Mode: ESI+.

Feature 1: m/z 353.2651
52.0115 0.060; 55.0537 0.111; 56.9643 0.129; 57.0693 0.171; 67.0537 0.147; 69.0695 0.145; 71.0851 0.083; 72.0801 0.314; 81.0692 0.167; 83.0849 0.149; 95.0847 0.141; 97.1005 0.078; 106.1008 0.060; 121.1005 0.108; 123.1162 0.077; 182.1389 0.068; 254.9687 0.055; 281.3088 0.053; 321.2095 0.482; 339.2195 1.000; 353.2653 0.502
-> Ion formula probably C19H38NaO4+. This scan alone may not settle the call. tR 15.4 min.

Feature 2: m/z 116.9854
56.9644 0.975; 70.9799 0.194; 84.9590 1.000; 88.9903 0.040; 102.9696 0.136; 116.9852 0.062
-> Likely inorganic or metal-containing ion. tR 15.5 min.

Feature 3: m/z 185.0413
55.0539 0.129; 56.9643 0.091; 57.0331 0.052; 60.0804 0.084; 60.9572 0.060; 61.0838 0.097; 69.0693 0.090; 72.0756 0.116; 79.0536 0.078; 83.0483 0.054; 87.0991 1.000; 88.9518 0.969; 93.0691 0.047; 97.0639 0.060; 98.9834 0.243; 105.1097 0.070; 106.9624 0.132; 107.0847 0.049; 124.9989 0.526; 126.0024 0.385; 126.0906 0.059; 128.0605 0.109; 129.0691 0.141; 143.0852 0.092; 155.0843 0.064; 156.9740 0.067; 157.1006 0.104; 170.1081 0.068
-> Ion formula probably C6H10NaO5+. This spectrum alone may not be enough to confirm it. Some main peaks are unassigned, so the spectrum may be mixed. tR 15.4 min.

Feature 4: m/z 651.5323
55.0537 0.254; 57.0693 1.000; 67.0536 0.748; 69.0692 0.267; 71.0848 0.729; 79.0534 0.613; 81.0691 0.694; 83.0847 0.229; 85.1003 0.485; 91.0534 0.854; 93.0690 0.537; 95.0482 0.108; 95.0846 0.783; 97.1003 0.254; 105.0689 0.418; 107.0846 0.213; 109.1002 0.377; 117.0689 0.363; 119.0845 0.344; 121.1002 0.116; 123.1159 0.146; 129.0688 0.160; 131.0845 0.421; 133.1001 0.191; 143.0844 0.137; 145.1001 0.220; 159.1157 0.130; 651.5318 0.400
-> Ion formula probably C43H71O4+. tR 15.4 min.
Fragment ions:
- 55.0537 C4H7+
- 57.0693 C4H9+
- 67.0536 C5H7+
- 69.0692 C5H9+
- 71.0848 C5H11+
- 79.0534 C6H7+
- 81.0691 C6H9+
- 83.0847 C6H11+
- 85.1003 C6H13+
- 91.0534 C7H7+
- 93.0690 C7H9+
- 95.0482 C6H7O+
- 95.0846 C7H11+
- 97.1003 C7H13+
- 105.0689 C8H9+
- 107.0846 C8H11+
- 109.1002 C8H13+
- 117.0689 C9H9+
- 119.0845 C9H11+
- 121.1002 C9H13+
- 123.1159 C9H15+
- 129.0688 C10H9+
- 131.0845 C10H11+
- 133.1001 C10H13+
- 143.0844 C11H11+
- 145.1001 C11H13+
- 159.1157 C12H15+
- 651.5318 precursor

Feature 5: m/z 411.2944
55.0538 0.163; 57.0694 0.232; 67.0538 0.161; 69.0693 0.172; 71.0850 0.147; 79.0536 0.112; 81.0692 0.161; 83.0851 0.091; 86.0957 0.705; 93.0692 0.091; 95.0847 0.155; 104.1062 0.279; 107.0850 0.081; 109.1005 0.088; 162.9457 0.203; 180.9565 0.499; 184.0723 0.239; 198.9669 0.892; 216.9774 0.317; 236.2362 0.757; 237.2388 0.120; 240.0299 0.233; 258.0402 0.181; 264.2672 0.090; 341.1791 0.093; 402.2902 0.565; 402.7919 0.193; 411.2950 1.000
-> Small ions: 109.1005 C8H13+, 107.0850 C8H11+, 104.1062 C5H14NO+, 95.0847 C7H11+, 93.0692 C7H9+, 86.0957 C5H12N+, 83.0851 C6H11+, 81.0692 C6H9+, 79.0536 C6H7+, 71.0850 C5H11+, 69.0693 C5H9+, 67.0538 C5H7+, 57.0694 C4H9+, 55.0538 C4H7+. Possible markers: 104.1062 (choline). tR 15.5 min.

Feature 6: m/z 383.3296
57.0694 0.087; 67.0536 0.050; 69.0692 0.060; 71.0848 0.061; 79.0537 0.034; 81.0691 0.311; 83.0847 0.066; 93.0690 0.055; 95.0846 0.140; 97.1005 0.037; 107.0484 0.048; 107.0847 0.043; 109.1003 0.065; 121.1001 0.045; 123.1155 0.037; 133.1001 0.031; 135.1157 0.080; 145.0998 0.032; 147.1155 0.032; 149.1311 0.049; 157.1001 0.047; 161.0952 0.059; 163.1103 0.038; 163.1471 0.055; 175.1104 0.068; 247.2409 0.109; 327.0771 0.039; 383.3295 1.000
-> Tentatively 3,5-cholestadien-7-one, CC(C)CCCC(C)C1CCC2C3C(=O)C=C4C=CCCC4(C)C3CCC12C or a related isomer (C27H42O, [M+H]+). Class: Steroids and steroid derivatives. tR 15.5 min.
Ranked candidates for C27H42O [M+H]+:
- 3,5-cholestadien-7-one, CC(C)CCCC(C)C1CCC2C3C(=O)C=C4C=CCCC4(C)C3CCC12C, p=0.41
- CC(C)CCCC(C)C1CCC2C3=CC=C4CC(=O)CCC4(C)C3CCC21C, p=0.20
- CC(C)CCCC(C)C1CCC2C3=CC(=O)C4CC=CCC4(C)C3CCC21C, p=0.06
- not listed, p=0.33
Fragment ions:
- 57.0694 C4H9+
- 67.0536 C5H7+
- 69.0692 C5H9+
- 71.0848 C5H11+
- 79.0537 C6H7+
- 81.0691 C6H9+
- 83.0847 C6H11+
- 93.0690 C7H9+
- 95.0846 C7H11+
- 97.1005 C7H13+
- 107.0484 C7H7O+
- 107.0847 C8H11+
- 109.1003 C8H13+
- 121.1001 C9H13+
- 123.1155 C9H15+
- 133.1001 C10H13+
- 135.1157 C10H15+
- 145.0998 C11H13+
- 147.1155 C11H15+
- 149.1311 C11H17+
- 157.1001 C12H13+
- 161.0952 C11H13O+
- 163.1103 C11H15O+
- 163.1471 C12H19+
- 175.1104 C12H15O+
- 247.2409 C18H31+
- 383.3295 precursor

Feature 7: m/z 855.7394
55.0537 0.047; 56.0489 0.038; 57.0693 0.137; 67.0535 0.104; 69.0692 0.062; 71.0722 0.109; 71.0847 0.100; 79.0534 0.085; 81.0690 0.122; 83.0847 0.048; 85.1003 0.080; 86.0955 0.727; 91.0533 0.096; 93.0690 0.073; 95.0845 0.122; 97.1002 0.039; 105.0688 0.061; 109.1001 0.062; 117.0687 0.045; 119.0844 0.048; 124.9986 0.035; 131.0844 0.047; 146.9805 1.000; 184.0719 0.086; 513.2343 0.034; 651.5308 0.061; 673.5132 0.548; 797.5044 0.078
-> Small ions: 109.1001 C8H13+, 105.0688 C8H9+, 95.0845 C7H11+, 93.0690 C7H9+, 91.0533 C7H7+, 86.0955 C5H12N+, 85.1003 C6H13+, 81.0690 C6H9+, 79.0534 C6H7+, 71.0847 C5H11+, 69.0692 C5H9+, 67.0535 C5H7+, 57.0693 C4H9+. tR 15.4 min.

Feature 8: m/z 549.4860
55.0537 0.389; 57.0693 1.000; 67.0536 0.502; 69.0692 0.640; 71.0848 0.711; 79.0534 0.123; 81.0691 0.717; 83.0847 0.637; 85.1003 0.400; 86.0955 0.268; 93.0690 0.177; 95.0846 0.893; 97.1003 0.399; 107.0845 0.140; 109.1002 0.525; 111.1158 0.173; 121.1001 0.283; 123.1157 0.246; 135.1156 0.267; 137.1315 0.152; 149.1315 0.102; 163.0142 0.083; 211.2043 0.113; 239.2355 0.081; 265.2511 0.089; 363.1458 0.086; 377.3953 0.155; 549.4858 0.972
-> Small ions: 149.1315 C11H17+, 137.1315 C10H17+, 135.1156 C10H15+, 123.1157 C9H15+, 121.1001 C9H13+, 111.1158 C8H15+, 109.1002 C8H13+, 107.0845 C8H11+, 97.1003 C7H13+, 95.0846 C7H11+, 93.0690 C7H9+, 86.0955 C5H12N+, 85.1003 C6H13+, 83.0847 C6H11+, 81.0691 C6H9+, 79.0534 C6H7+, 71.0848 C5H11+, 69.0692 C5H9+, 67.0536 C5H7+, 57.0693 C4H9+, 55.0537 C4H7+. tR 15.5 min.

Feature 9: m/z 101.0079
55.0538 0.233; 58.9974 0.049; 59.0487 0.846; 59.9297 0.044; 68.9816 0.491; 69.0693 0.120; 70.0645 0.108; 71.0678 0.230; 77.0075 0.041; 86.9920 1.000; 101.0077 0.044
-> Reads as magnesium adduct ion (MgC2H5O3+). tR 15.4 min.

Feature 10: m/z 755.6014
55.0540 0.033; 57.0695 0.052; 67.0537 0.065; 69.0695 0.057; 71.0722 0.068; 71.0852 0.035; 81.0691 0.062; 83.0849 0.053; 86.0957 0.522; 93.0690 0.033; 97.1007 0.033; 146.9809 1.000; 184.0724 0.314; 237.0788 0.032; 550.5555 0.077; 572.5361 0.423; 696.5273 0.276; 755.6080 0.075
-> C41H85N2NaO6P+; most likely C41H85N2O6P as [M+Na]+. No structure assigned. Class: Sphingolipids. tR 15.5 min.
Fragment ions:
- 57.0695 C4H9+
- 67.0537 C5H7+
- 69.0695 C5H9+
- 81.0691 C6H9+
- 83.0849 C6H11+
- 86.0957 C5H12N+
- 146.9809 C2H5NaO4P+
- 572.5361 C38H70NO2+
- 696.5273 C38H76NNaO6P+ (loss of C3H9N)

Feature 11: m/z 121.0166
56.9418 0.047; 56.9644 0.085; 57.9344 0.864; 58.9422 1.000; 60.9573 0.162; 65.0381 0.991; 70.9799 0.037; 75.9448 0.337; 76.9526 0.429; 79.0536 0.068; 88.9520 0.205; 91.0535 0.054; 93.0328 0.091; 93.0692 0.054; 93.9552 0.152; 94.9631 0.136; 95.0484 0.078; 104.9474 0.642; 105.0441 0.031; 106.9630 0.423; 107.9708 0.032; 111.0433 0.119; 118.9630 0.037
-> Likely inorganic or metal-containing ion. tR 15.5 min.

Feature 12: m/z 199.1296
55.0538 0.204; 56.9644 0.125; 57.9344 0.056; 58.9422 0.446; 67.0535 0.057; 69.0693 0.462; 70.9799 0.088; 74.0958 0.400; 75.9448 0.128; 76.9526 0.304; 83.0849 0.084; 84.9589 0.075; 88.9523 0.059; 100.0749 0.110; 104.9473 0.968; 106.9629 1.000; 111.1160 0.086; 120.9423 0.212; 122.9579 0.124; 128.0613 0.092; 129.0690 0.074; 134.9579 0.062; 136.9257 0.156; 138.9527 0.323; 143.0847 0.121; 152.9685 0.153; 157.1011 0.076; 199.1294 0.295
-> Small ions: 74.0958 C4H12N+. tR 15.5 min.

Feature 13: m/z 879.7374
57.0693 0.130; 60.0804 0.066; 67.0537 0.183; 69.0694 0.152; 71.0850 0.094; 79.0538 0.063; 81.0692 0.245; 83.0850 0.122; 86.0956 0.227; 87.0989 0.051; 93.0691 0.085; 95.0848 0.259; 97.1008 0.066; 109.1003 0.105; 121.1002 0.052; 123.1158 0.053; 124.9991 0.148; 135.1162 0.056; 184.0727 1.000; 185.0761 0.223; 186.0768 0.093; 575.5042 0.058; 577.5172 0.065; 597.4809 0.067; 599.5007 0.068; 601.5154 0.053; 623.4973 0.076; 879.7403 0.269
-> Small ions: 135.1162 C10H15+, 123.1158 C9H15+, 121.1002 C9H13+, 109.1003 C8H13+, 97.1008 C7H13+, 95.0848 C7H11+, 93.0691 C7H9+, 86.0956 C5H12N+, 83.0850 C6H11+, 81.0692 C6H9+, 79.0538 C6H7+, 71.0850 C5H11+, 69.0694 C5H9+, 67.0537 C5H7+, 60.0804 C3H10N+, 57.0693 C4H9+. tR 15.5 min.

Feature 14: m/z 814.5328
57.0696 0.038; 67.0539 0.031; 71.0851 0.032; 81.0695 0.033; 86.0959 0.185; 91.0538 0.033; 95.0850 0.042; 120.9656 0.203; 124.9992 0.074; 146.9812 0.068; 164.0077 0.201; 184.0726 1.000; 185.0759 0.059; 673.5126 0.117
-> Ion formula C45H78NNaO8P+; adduct and structure open. Class: Glycerophospholipids. This scan alone may not settle the call. tR 15.5 min.
Fragment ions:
- 86.0959 C5H12N+
- 95.0850 C7H11+
- 146.9812 C2H5NaO4P+
- 164.0077 C2H8NNaO4P+

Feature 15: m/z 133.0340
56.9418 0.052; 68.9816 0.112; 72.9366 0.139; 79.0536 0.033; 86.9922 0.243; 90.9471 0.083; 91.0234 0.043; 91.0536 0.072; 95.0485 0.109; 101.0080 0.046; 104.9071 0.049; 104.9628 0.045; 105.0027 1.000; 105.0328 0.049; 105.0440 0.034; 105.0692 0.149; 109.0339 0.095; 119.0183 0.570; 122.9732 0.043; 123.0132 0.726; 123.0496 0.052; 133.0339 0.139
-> Reads as magnesium adduct ion (MgC3H9O4+). tR 15.4 min.

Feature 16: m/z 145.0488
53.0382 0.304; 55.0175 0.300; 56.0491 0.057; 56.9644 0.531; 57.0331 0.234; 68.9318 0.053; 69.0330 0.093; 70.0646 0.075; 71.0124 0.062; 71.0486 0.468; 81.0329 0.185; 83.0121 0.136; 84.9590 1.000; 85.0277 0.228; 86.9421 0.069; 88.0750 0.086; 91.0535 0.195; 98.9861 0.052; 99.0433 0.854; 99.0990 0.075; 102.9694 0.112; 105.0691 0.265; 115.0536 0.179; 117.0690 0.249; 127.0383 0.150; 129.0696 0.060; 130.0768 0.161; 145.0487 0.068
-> Ion formula C6H9O4+; adduct and structure open. tR 15.5 min.
Fragment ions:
- 53.0382 C4H5+ (loss of C2H4O4)
- 55.0175 C3H3O+ (loss of C3H6O3)
- 57.0331 C3H5O+ (loss of C3H4O3)
- 69.0330 C4H5O+ (loss of C2H4O3)
- 71.0124 C3H3O2+ (loss of C3H6O2)
- 71.0486 C4H7O+ (loss of C2H2O3)
- 81.0329 C5H5O+ (loss of CH2O2 + H2O)
- 83.0121 C4H3O2+ (loss of C2H6O2)
- 85.0277 C4H5O2+ (loss of C2H4O2)
- 99.0433 C5H7O2+ (loss of CH2O2)
- 127.0383 C6H7O3+ (loss of H2O)
- 145.0487 precursor

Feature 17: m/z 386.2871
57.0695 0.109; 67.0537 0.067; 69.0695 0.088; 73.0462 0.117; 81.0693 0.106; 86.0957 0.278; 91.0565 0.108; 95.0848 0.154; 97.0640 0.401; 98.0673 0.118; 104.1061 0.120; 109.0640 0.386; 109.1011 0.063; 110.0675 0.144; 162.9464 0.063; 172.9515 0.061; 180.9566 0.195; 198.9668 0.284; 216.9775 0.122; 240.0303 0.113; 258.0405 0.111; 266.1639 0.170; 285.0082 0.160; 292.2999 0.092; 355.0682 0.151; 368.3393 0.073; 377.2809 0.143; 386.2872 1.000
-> Ion formula probably C21H40NO5+. tR 15.5 min.

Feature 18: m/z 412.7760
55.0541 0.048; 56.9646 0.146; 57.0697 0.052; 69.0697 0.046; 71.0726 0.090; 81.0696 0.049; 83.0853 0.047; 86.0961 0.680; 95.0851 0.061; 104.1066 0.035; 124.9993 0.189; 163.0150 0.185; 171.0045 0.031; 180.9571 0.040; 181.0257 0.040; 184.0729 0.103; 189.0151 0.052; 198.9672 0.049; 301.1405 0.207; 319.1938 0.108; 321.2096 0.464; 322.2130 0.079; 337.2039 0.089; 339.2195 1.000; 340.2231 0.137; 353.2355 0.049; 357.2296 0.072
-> Small ions: 95.0851 C7H11+, 86.0961 C5H12N+, 57.0697 C4H9+. tR 15.5 min.

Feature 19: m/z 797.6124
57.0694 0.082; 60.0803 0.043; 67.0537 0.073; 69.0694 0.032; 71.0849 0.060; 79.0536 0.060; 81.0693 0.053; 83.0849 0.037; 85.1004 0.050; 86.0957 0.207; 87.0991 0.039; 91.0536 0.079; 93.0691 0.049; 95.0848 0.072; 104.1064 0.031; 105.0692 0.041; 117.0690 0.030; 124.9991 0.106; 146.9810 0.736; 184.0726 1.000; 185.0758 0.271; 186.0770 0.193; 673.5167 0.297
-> Ion formula probably C45H86N2O7P+. This ion alone may not settle the call. tR 15.4 min.

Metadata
Sample origin: Homo sapiens
Instrument: Orbitrap Fusion Lumos
Preparation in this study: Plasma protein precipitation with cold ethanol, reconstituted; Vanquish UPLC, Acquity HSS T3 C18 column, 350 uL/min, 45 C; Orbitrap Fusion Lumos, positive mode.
Extract: cold ethanol protein precipitation
Material: plasma (NIST RM 8231 suite)
Group: suite 3 material C
Method: C18 HSS T3, positive mode
Title: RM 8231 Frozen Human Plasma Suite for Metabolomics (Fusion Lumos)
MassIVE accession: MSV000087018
